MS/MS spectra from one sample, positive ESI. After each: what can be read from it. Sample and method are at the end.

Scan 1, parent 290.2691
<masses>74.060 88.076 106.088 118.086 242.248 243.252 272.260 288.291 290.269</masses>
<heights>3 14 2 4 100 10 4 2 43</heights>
<annotation>"" "C4H10NO+" "" "C5H12NO2+" "C15H32NO+" "" "" "" "precursor"</annotation>
ID: Ion C16H36NO3+, likely [M+H]+ of C16H35NO3; structure open. Likely class: Organonitrogen compounds. RT 5.3 min.
Structure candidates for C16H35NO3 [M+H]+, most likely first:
  N,N-bis(2-hydroxyethyl)dodecan-1-amine oxide, CCCCCCCCCCCC[N+]([O-])(CCO)CCO: 0.46
  none of these: 0.54

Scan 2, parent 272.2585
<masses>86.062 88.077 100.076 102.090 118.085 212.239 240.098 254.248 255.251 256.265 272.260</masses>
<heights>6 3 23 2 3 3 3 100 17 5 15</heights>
<annotation>"" "" "C5H10NO+" "" "" "" "" "C16H32NO+" "" "" "precursor"</annotation>
ID: Ion C16H34NO2+, likely [M+H]+ of C16H33NO2; structure open. RT 5.4 min.
Structure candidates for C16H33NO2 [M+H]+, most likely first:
  CCCCCCCCCCCCN1CCOC(O)C1 (in silico): 0.11
  none of these: 0.89

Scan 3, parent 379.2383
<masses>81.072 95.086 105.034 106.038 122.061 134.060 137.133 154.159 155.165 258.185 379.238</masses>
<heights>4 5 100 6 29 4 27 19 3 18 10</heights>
<annotation>"" "C7H11+" "C7H5O+" "" "C7H8NO+" "C8H8NO+" "C10H17+" "C10H20N+" "" "C17H24NO+" "precursor"</annotation>
ID: Tentatively N-[(5-benzamido-1,3,3-trimethylcyclohexyl)methyl]benzamide, CC1(C)CC(NC(=O)c2ccccc2)CC(C)(CNC(=O)c2ccccc2)C1 (C24H30N2O2, [M+H]+). Likely class: Benzene and substituted derivatives. RT 5.7 min.
Structure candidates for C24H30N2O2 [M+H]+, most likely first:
  N-[(5-benzamido-1,3,3-trimethylcyclohexyl)methyl]benzamide, CC1(C)CC(NC(=O)c2ccccc2)CC(C)(CNC(=O)c2ccccc2)C1: 0.65
  N-[4-(2-benzamidopropan-2-yl)-1-methylcyclohexyl]benzamide, CC1(NC(=O)c2ccccc2)CCC(C(C)(C)NC(=O)c2ccccc2)CC1: 0.04
  none of these: 0.31

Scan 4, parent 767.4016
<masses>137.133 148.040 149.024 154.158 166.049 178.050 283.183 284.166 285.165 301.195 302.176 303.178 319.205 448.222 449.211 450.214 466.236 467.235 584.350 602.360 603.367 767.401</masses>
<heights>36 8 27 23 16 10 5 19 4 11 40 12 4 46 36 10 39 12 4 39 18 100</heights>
<annotation>"C10H17+" "C8H6NO2+" "C8H5O3+" "C10H20N+" "C8H8NO3+" "C9H8NO3+" "" "" "C10H25N2O7+" "C23H25+" "" "" "C23H27O+" "C26H30N3O4+" "C31H29O3+" "" "" "" "" "" "" "precursor"</annotation>
ID: Ion C44H55N4O8+, likely [M+H]+ of C44H54N4O8; structure open. RT 5.7 min.

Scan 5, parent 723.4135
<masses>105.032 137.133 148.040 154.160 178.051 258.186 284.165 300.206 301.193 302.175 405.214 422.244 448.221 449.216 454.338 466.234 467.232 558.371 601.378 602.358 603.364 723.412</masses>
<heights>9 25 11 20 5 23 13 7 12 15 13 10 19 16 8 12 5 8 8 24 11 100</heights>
<annotation>"C5H3N3+•" "C10H17+" "C8H6NO2+" "C10H20N+" "" "C17H24NO+" "" "C18H26N3O+" "" "C18H24NO3+" "C22H31NO6+•" "C25H32N3O3+" "C26H30N3O4+" "C25H29N4O4+" "C25H46N2O5+•" "C26H32N3O5+" "C30H31N2O3+" "C40H48NO+" "C41H49N2O2+" "C36H48N3O5+" "" "precursor"</annotation>
ID: Ion C43H55N4O6+, likely [M+H]+ of C43H54N4O6; structure open. RT 6.0 min.

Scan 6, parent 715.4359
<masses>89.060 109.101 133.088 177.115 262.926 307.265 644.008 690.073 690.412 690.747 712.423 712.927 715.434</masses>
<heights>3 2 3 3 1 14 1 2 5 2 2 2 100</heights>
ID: By mass alone: 109.101 C8H13+, 89.060 C4H9O2+. Formula: undetermined. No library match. RT 6.6 min.

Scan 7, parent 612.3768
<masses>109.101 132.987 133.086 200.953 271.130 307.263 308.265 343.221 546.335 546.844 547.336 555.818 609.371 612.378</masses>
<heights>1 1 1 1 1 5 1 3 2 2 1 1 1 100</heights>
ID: By mass alone: 133.086 C6H13O3+, 109.101 C8H13+. Formula: undetermined. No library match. RT 6.7 min.

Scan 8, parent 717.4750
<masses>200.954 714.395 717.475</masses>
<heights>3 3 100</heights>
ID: Tentative composition C44H66N2O4P+. This scan alone may not settle the call. RT 6.9 min.

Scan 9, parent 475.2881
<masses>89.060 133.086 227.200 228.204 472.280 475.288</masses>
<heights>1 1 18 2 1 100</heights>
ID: By mass alone: 133.086 C6H13O3+. Ranked ion formulas (unconfirmed): C28H43O4S+, score 0.56. The first would be C28H42O4S as [M+H]+. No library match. RT 6.9 min.

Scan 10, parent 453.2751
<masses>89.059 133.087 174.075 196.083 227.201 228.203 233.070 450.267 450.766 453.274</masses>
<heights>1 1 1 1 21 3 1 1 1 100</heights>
<annotation>"" "" "" "" "C14H27O2+" "" "" "" "" "precursor"</annotation>
ID: Tentatively Repaglinide, CCOc1cc(CC(=O)NC(CC(C)C)c2ccccc2N2CCCCC2)ccc1C(=O)O (C27H36N2O4, [M+H]+). This scan alone may not settle the call. RT 6.9 min.
Structure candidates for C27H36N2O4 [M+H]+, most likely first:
  Repaglinide, CCOc1cc(CC(=O)NC(CC(C)C)c2ccccc2N2CCCCC2)ccc1C(=O)O: 0.56
  none of these: 0.44

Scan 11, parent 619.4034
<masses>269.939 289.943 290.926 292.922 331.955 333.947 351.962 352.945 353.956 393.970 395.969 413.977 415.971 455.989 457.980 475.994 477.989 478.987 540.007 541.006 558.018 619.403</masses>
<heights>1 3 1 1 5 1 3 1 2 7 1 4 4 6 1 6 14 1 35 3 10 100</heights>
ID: Tentative composition C30H60NaO11+. RT 7.0 min.

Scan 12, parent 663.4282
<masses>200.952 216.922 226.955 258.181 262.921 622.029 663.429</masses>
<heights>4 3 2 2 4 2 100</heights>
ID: Tentative composition C32H64NaO12+. This scan alone may not settle the call. RT 7.0 min.

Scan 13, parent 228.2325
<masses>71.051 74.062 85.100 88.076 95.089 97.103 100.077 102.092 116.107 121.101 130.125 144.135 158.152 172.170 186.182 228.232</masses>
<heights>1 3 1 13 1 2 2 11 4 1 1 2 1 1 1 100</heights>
<annotation>"" "" "" "C4H10NO+" "" "" "" "C5H12NO+" "C6H14NO+" "C9H13+" "" "" "" "C10H22NO+" "" "precursor"</annotation>
ID: [M+H]+ of C14H29NO; probably Tetradecanamide, CCCCCCCCCCCCCC(N)=O or a near isomer. Likely class: Fatty Acyls. This scan alone may not settle the call. RT 7.0 min.
Structure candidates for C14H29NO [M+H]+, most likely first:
  Tetradecanamide, CCCCCCCCCCCCCC(N)=O: 0.87
  none of these: 0.13

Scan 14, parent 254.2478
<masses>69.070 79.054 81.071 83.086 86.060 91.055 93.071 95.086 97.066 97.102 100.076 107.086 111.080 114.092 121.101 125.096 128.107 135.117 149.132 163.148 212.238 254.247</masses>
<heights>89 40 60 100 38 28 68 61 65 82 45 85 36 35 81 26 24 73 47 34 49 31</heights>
<annotation>"C5H9+" "C6H7+" "C6H9+" "C6H11+" "C4H8NO+" "C7H7+" "" "C7H11+" "C6H9O+" "C7H13+" "C5H10NO+" "C8H11+" "C7H11O+" "C6H12NO+" "C9H13+" "C8H13O+" "C7H14NO+" "C10H15+" "" "" "C14H30N+" "precursor"</annotation>
ID: Ion formula C16H32NO+; adduct and structure open. RT 7.3 min.

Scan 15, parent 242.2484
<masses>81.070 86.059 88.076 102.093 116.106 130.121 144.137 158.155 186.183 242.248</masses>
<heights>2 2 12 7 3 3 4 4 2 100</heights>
<annotation>"C6H9+" "C4H8NO+" "C4H10NO+" "" "C6H14NO+" "" "C8H18NO+" "" "" "precursor"</annotation>
ID: Ion C15H32NO+, likely [M+H]+ of C15H31NO; structure open. This scan alone may not settle the call. RT 7.3 min.
Structure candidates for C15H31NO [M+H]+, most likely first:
  Pentadecanamide, CCCCCCCCCCCCCCC(N)=O: 0.35
  N-tridecylacetamide, CCCCCCCCCCCCCNC(C)=O: 0.03
  none of these: 0.62

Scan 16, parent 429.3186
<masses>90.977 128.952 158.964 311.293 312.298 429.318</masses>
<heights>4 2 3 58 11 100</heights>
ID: Formula: undetermined. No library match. RT 7.3 min.

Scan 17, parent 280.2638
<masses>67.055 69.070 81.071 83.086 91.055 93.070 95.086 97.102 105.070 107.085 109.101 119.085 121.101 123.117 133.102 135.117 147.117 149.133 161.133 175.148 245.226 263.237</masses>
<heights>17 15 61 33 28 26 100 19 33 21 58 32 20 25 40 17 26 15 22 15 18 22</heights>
<annotation>"" "C5H9+" "C6H9+" "C6H11+" "" "C7H9+" "C7H11+" "C7H13+" "C8H9+" "C8H11+" "C8H13+" "C9H11+" "C9H13+" "C9H15+" "C10H13+" "C10H15+" "C11H15+" "C11H17+" "" "" "C18H29+" "C18H31O+"</annotation>
ID: Probably FA 18:2 amide, C18H33NO, as [M+H]+. RT 7.5 min.

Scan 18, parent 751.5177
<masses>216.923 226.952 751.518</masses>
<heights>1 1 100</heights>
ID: Ion formula C37H76NaO13+; adduct and structure open. Another ion of the same compound would help confirm this. RT 7.7 min.

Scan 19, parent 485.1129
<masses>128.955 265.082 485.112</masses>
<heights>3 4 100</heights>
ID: Tentative composition C23H21F3N2NaO3S+. Another ion of the same compound would help confirm this. RT 7.7 min.

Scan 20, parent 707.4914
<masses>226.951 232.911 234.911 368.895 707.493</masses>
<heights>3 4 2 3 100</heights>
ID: Tentative composition C35H72NaO12+. Another ion of the same compound would help confirm this. RT 7.7 min.

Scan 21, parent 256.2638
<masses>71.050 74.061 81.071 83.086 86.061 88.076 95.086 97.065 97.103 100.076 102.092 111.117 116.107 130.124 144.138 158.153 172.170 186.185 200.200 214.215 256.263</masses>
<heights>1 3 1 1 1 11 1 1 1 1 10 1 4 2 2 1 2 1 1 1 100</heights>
<annotation>"C4H7O+" "C3H8NO+" "C6H9+" "" "" "C4H10NO+" "C7H11+" "C6H9O+" "" "C5H10NO+" "C5H12NO+" "C8H15+" "C6H14NO+" "" "C8H18NO+" "C9H20NO+" "C10H22NO+" "C11H24NO+" "C12H26NO+" "C13H28NO+" "precursor"</annotation>
ID: [M+H]+ of C16H33NO; probably Palmitamide, CCCCCCCCCCCCCCCC(N)=O or a near isomer. Likely class: Fatty Acyls. RT 7.8 min.
Structure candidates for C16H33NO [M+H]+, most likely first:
  Palmitamide, CCCCCCCCCCCCCCCC(N)=O: 0.75
  none of these: 0.25

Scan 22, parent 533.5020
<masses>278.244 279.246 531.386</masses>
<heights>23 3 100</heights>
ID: Tentative composition C32H66N2NaO2+. Some main peaks are unassigned, so the spectrum may be mixed. RT 7.8 min.

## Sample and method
Source given for the study: Marine Sediment
Instrument: impact
Study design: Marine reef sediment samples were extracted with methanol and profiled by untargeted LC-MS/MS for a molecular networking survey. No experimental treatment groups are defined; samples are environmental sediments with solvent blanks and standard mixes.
Extract: 50% methanol
Material: marine reef sediment
Method: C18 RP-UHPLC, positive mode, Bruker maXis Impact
Study: SEED Sediment Samples Dec 2018
Accession: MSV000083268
